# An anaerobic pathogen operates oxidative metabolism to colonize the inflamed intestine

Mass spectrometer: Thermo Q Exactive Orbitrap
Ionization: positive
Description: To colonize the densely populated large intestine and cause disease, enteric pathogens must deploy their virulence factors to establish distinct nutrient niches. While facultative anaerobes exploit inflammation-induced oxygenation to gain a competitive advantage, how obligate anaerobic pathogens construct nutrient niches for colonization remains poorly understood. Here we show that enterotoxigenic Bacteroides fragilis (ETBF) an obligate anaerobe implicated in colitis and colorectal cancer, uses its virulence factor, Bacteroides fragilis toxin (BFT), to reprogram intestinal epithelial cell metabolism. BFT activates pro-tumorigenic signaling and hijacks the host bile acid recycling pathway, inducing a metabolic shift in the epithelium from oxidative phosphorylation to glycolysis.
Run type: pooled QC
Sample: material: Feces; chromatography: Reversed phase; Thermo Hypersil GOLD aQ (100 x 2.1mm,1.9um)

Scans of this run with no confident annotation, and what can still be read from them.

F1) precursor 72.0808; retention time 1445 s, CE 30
(72.0808 1.00) C4H10N+ (precursor)
(55.0545 0.09) C4H7+
(57.0577 0.03)
(55.0182 0.02)
(53.0471 0.01)
Assignment: Composition C4H10N+; not identified further.

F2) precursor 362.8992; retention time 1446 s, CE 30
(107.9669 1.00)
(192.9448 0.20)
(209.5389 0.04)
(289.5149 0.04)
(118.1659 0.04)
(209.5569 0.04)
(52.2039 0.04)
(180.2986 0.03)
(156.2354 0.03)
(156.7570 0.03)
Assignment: Reads as salt cluster ion (N4O12Na5+).

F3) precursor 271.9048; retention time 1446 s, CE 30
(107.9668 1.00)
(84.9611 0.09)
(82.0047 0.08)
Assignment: Reads as inorganic or metal-containing ion. This scan alone may not settle the call.

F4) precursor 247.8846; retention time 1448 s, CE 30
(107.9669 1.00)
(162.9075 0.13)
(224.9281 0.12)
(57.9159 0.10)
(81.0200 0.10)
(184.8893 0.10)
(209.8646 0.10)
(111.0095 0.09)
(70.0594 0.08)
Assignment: Reads as inorganic or metal-containing ion. This scan alone may not settle the call.

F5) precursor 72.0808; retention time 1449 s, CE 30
(72.0808 1.00) C4H10N+ (precursor)
(55.0546 0.11) C4H7+
(57.0576 0.03)
(55.0181 0.02)
Assignment: Composition C4H10N+; not identified further.

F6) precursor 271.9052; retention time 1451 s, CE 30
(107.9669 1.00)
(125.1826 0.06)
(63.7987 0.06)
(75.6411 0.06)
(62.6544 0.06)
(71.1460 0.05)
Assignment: Reads as inorganic or metal-containing ion. This scan alone may not settle the call.

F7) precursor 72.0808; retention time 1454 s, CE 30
(72.0808 1.00) C4H10N+ (precursor)
(55.0546 0.14) C4H7+
(57.0577 0.03)
(55.0182 0.03)
(58.9260 0.01)
Assignment: Composition C4H10N+; not identified further.

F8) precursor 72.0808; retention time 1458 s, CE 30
(72.0808 1.00) C4H10N+ (precursor)
(55.0545 0.12) C4H7+
(57.0575 0.04)
(55.0180 0.03)
Assignment: Composition C4H10N+; not identified further.
